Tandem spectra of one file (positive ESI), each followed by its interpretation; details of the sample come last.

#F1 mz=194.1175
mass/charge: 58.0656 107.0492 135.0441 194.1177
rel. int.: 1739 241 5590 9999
annotation: [C3H8N+ (loss of C8H8O2)] [C7H7O+ (loss of C4H9NO)] [C8H7O2+ (loss of C3H9N)] [C11H16NO2+ precursor]
ID: Tentatively (4-carboxyphenyl)methyl-trimethylazanium, C[N+](C)(C)Cc1ccc(C(=O)O)cc1 (C11H16NO2, [M]+). RT = 5.7 min.
Chance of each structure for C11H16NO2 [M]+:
58% (4-carboxyphenyl)methyl-trimethylazanium, C[N+](C)(C)Cc1ccc(C(=O)O)cc1
6% (3-carboxyphenyl)methyl-trimethylazanium, C[N+](C)(C)Cc1cccc(C(=O)O)c1
36% something else

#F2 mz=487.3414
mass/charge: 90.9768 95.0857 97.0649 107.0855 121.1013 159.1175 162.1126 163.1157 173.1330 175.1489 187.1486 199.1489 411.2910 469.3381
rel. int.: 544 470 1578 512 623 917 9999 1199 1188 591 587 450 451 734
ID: Tentative composition C30H47O5+. Much of the strong signal is not assigned to this ion. RT = 5.5 min

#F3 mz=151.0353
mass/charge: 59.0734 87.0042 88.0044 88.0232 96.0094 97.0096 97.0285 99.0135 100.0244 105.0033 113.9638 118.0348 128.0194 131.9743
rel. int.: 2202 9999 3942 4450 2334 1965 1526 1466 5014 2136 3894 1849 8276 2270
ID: Reads as magnesium adduct ion (MgC5H7N2O2+). RT = 5.4 min

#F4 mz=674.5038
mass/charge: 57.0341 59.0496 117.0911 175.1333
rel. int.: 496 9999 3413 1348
annotation: [C3H5O+] [C3H7O+] [C6H13O2+] [C9H19O3+]
ID: Likely PPG (11), CC(O)COC(C)COC(C)COC(C)COC(C)COC(C)COC(C)COC(C)COC(C)COC(C)COC(C)CO (C33H68O12, [M+NH4]+). Likely class: Organooxygen compounds. RT = 5.6 min.
Chance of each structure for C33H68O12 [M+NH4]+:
82% PPG (11), CC(O)COC(C)COC(C)COC(C)COC(C)COC(C)COC(C)COC(C)COC(C)COC(C)COC(C)CO
18% something else

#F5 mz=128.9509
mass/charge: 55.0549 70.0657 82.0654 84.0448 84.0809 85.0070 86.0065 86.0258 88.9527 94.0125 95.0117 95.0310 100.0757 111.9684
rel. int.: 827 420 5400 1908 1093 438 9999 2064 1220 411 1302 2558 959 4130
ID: No confident formula. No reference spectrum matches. RT = 5.5 min

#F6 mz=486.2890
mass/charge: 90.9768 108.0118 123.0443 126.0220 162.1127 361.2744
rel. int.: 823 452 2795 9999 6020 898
annotation: - [C2H6NO2S+] [C7H7O2+] [C2H8NO3S+] [C7H16NO3+] [C23H37O3+ (loss of C2H7NO3S)]
ID: Likely formula C25H43NO6S ([M+H]+, ion C25H44NO6S+). RT = 5.6 min.
Chance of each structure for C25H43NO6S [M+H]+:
8% O=C(CCCCCCCCCCCCCCCCc1ccc(O)c(O)c1)NCCS(=O)(=O)O (in silico)
4% O=C(CCCCCCCCCCCCCCCCc1cc(O)cc(O)c1)NCCS(=O)(=O)O (in silico)
88% something else

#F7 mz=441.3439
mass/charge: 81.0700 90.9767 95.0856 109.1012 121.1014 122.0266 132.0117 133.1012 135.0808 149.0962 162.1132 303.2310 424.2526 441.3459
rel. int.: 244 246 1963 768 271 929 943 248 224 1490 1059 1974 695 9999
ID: Low-mass fragments fit 162.1132 C7H16NO3+, 149.0962 C10H13O+, 135.0808 C9H11O+, 133.1012 C10H13+, 121.1014 C9H13+, 109.1012 C8H13+, 95.0856 C7H11+, 81.0700 C6H9+. Candidate ion formulas, none certain: C23H45N4O4+ (71% of fragment height). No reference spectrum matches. RT = 5.5 min

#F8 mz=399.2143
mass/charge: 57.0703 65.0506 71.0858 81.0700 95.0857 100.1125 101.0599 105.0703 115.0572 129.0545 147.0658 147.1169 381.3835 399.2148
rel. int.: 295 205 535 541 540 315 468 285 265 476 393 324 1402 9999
annotation: [C4H9+] - [C5H11+] [C6H9+] [C7H11+] - [C5H9O2+] [C8H9+] - [C6H9O3+] [C6H11O4+] [C11H15+] - [C22H32NaO5+ precursor]
ID: Tentative composition C22H32NaO5+. This ion alone may not settle the call. RT = 5.5 min

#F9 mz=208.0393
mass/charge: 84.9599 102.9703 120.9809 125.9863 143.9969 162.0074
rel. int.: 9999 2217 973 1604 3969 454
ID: Reads as calcium adduct ion (CaC7H10N3O2+). RT = 5.8 min

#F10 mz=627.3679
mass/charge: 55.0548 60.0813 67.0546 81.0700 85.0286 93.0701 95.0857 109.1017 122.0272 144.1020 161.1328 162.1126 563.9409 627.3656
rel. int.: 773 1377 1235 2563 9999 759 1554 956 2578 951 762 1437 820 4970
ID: Low-mass fragments fit 162.1126 C7H16NO3+, 161.1328 C12H17+, 144.1020 C7H14NO2+, 109.1017 C8H13+, 95.0857 C7H11+, 93.0701 C7H9+, 85.0286 C4H5O2+, 81.0700 C6H9+, 67.0546 C5H7+, 60.0813 C3H10N+, 55.0548 C4H7+. Commonly read as 85.0286 (the acylcarnitine marker), though other structures fit. No confident formula. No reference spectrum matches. RT = 5.7 min

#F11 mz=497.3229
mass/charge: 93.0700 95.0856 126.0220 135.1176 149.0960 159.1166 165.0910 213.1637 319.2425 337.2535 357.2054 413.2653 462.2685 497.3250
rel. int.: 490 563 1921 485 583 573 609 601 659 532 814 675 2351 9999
annotation: [C7H9+] [C7H11+] - [C10H15+] [C10H13O+] [C12H15+] [C10H13O2+] [C16H21+] - [C24H33O+ (loss of C5H13NaO4)] - [C24H38NaO4+ (loss of C5H8O)] - [C29H46NaO5+ precursor]
ID: Tentative composition C29H46NaO5+. This ion alone may not settle the call. RT = 5.5 min

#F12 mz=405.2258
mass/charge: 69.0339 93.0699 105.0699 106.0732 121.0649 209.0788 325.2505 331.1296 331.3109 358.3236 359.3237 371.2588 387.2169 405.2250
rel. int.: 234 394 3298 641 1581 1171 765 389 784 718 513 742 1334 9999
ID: Precursor loses H2O to 387.2169. Low-mass fragments fit 121.0649 C8H9O+, 105.0699 C8H9+, 93.0699 C7H9+, 69.0339 C4H5O+. No confident formula. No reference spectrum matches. RT = 5.4 min

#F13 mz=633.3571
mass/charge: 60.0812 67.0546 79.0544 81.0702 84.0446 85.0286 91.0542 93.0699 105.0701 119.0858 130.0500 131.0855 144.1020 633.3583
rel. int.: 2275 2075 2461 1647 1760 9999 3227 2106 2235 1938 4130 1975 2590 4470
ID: Low-mass fragments fit 144.1020 C7H14NO2+, 131.0855 C10H11+, 130.0500 C5H8NO3+, 119.0858 C9H11+, 105.0701 C8H9+, 93.0699 C7H9+, 91.0542 C7H7+, 85.0286 C4H5O2+, 84.0446 C4H6NO+, 81.0702 C6H9+, 79.0544 C6H7+, 67.0546 C5H7+, 60.0812 C3H10N+. Commonly read as 91.0542 (benzyl or tropylium), 85.0286 (the acylcarnitine marker), 84.0446 (glutamate or glutamine fragment), though other structures fit. Candidate ion formulas, none certain: C34H53N2O7S+ (100% of fragment height). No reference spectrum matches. RT = 5.5 min

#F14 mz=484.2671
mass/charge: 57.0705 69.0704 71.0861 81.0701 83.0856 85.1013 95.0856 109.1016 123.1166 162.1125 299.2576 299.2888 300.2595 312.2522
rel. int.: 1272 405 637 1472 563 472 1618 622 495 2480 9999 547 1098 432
annotation: [C4H9+] [C5H9+] [C5H11+] [C6H9+] [C6H11+] [C6H13+] [C7H11+] [C8H13+] [C9H15+] [C7H16NO3+] [C18H35O3+ (loss of C3H8NO6P)] - - [C18H34NO3+ (loss of C3H9O6P)]
ID: Tentatively the lipid LPS 15:0 (C21H42NO9P, [M+H]+). RT = 5.6 min

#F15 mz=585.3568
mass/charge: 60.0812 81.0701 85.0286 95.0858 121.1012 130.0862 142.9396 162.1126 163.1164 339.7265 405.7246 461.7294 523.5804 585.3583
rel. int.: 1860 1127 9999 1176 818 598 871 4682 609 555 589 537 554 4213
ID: Candidate ion formulas, none certain: C30H53N2O7S+ (69% of fragment height). Under C30H53N2O7S+: assigned ions: 162.1126 C7H16NO3+, 130.0862 C6H12NO2+, 121.1012 C9H13+, 95.0858 C7H11+, 85.0286 C4H5O2+, 81.0701 C6H9+, 60.0812 C3H10N+. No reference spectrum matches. RT = 5.6 min

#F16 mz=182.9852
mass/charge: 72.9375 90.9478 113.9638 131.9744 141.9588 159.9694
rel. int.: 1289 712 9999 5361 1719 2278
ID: Likely inorganic or metal-containing ion. RT = 5.4 min

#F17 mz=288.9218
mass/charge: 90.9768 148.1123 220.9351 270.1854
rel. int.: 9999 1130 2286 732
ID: Likely inorganic or metal-containing ion. RT = 5.4 min

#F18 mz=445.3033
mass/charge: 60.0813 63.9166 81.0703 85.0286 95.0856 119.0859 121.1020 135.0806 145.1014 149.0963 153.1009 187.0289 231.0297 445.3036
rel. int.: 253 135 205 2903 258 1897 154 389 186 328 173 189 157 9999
annotation: [C3H10N+] - [C6H9+] [C4H5O2+] [C7H11+] [C9H11+] [C9H13+] [C9H11O+] [C11H13+] [C10H13O+] [C6H14N2NaO+] - - [C24H42N2NaO4+ precursor]
ID: Tentative composition C24H42N2NaO4+. This ion alone may not settle the call. RT = 5.6 min

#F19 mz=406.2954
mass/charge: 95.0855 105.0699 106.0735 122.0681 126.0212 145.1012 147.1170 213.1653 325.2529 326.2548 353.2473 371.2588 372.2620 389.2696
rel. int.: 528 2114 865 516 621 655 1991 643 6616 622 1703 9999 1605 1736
annotation: [C7H11+] [C8H9+] - - - [C11H13+] [C11H15+] - [C23H33O+ (loss of CH7NO3)] - [C24H33O2+ (loss of 2 H2O + NH3)] [C24H35O3+ (loss of H2O + NH3)] - [C24H37O4+ (loss of NH3)]
ID: Tentatively 3,12-Diketocholanic acid, CC(CCC(=O)O)C1CCC2C3CCC4CC(=O)CCC4(C)C3CC(=O)C12C (C24H36O4, [M+NH4]+). Likely class: Steroids and steroid derivatives. RT = 5.5 min.
Chance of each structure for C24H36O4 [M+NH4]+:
60% 3,12-Diketocholanic acid, CC(CCC(=O)O)C1CCC2C3CCC4CC(=O)CCC4(C)C3CC(=O)C12C
8% 3,7-Diketocholanic acid, CC(CCC(=O)O)C1CCC2C3C(=O)CC4CC(=O)CCC4(C)C3CCC12C
3% 3,6-Diketocholanic acid, CC(CCC(=O)O)C1CCC2C3CC(=O)C4CC(=O)CCC4(C)C3CCC12C
3% 7,12-Dioxo-5beta-cholan-24-oic acid, CC(CCC(=O)O)C1CCC2C3C(=O)CC4CCCCC4(C)C3CC(=O)C12C
26% something else

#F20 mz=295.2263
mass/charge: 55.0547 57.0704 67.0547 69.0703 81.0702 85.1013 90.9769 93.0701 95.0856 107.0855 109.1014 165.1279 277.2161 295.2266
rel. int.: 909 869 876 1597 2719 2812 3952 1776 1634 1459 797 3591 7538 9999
annotation: [C4H7+] [C4H9+] [C5H7+] [C5H9+] [C6H9+] [C6H13+] - [C7H9+] [C7H11+] [C8H11+ (loss of C10H20O3)] [C8H13+ (loss of C10H18O3)] [C11H17O+ (loss of C7H14O2)] [C18H29O2+ (loss of H2O)] [C18H31O3+ precursor]
ID: Likely formula C18H30O3 ([M+H]+, ion C18H31O3+). RT = 5.5 min.
Chance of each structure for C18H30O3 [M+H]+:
30% 8-(5-hexylfuran-2-yl)octanoic acid, CCCCCCc1ccc(CCCCCCCC(=O)O)o1
70% something else

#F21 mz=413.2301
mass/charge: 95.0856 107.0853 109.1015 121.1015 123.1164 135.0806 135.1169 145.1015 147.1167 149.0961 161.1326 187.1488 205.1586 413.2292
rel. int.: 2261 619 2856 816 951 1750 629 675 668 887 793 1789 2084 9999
annotation: [C7H11+] [C8H11+] [C8H13+] [C9H13+] [C9H15+] [C9H11O+] [C10H15+] [C11H13+] [C11H15+] [C10H13O+] [C12H17+] [C14H19+] [C14H21O+] [C23H34NaO5+ precursor]
ID: Tentative composition C23H34NaO5+. This ion alone may not settle the call. RT = 5.8 min

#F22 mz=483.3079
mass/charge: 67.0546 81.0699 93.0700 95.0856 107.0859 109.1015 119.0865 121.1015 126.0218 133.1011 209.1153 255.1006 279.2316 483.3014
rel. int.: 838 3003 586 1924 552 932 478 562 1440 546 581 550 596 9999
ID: Low-mass fragments fit 133.1011 C10H13+, 121.1015 C9H13+, 109.1015 C8H13+, 107.0859 C8H11+, 95.0856 C7H11+, 93.0700 C7H9+, 81.0699 C6H9+, 67.0546 C5H7+. No confident formula. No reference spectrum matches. RT = 5.5 min

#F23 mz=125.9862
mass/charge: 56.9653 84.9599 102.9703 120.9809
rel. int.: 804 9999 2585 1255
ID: Reads as calcium adduct ion (CaC3H4NO2+). RT = 5.6 min

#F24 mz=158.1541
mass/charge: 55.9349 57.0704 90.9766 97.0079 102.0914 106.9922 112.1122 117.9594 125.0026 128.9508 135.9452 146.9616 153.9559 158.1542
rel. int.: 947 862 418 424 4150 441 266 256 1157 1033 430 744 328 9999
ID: Likely formula C9H19NO ([M+H]+, ion C9H20NO+). RT = 5.5 min

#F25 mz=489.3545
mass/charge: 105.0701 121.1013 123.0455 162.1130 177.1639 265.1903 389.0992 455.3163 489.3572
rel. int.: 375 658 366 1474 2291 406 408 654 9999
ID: Low-mass fragments fit 162.1130 C7H16NO3+, 121.1013 C9H13+, 105.0701 C8H9+. Candidate ion formulas, none certain: C25H49N2O7+ (70% of fragment height). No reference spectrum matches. RT = 5.7 min

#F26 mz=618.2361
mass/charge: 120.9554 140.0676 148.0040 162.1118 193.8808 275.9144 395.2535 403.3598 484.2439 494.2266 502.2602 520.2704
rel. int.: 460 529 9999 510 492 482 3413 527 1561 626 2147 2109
annotation: - [C5H11NNaO2+] - [C7H16NO3+] - - - - - [C22H40NO7S2+ (loss of C4H5NaO3)] [C25H42O8S+•] [C26H43NNaO6S+ (loss of H2O4S)]
ID: [M+Na]+ of C26H45NO10S2; a weak lead is 3-Sulfocholyltaurine, CC(CCC(=O)NCCS(=O)(=O)O)C1CCC2C3C(O)CC4CC(OS(=O)(=O)O)CCC4(C)C3CC(O)C12C or something close to it. RT = 5.5 min.
Chance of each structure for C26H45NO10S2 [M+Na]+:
14% 3-Sulfocholyltaurine, CC(CCC(=O)NCCS(=O)(=O)O)C1CCC2C3C(O)CC4CC(OS(=O)(=O)O)CCC4(C)C3CC(O)C12C
9% CC(CCC(=O)NCCS(=O)(=O)O)C1CCC2C3C(OS(=O)(=O)O)CC4CC(O)CCC4(C)C3CC(O)C12C
7% CC(CCC(=O)NCCS(=O)(=O)O)C1CCC2C3C(OS(=O)(=O)O)C(O)C4CC(O)CCC4(C)C3CCC12C
70% something else

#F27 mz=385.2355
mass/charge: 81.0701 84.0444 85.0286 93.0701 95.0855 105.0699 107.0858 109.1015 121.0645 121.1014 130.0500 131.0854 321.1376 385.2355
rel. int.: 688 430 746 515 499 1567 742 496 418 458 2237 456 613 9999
annotation: [C6H9+] - [C4H5O2+] [C7H9+] [C7H11+] [C8H9+] [C8H11+] [C8H13+] [C8H9O+] [C9H13+] - [C10H11+] - [C22H34NaO4+ precursor]
ID: Composition C22H34NaO4+; not identified further. This ion alone may not settle the call. RT = 5.7 min

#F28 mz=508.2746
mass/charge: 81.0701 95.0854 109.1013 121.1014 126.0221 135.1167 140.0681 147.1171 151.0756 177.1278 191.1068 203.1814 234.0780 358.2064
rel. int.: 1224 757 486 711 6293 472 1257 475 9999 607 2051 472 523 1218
annotation: [C6H9+] [C7H11+] [C8H13+] [C9H13+] [C2H8NO3S+] [C10H15+] - [C11H15+] [C9H11O2+] [C12H17O+] [C12H15O2+] - - [C18H32NO4S+ (loss of C9H10O2)]
ID: Likely formula C27H41NO6S ([M+H]+, ion C27H42NO6S+). Likely class: Prenol lipids. RT = 5.4 min.
Chance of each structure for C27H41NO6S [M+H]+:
21% CC(=CCCC1(C)CCc2cc(O)c(C)c(C)c2O1)CCC=C(C)CCC(=O)NCCS(=O)(=O)O (in silico)
79% something else

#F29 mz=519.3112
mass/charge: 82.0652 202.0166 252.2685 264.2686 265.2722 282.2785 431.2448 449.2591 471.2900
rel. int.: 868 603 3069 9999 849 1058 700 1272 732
annotation: [C5H8N+] [C7H8NO4S+] [C17H34N+] [C18H34N+] - [C18H36NO+] [C22H39O6S+ (loss of C3H8N2O)] [C22H41O7S+ (loss of C3H6N2)] [C24H43N2O5S+ (loss of CH4O2)]
ID: Tentative composition C25H47N2O7S+. RT = 5.7 min
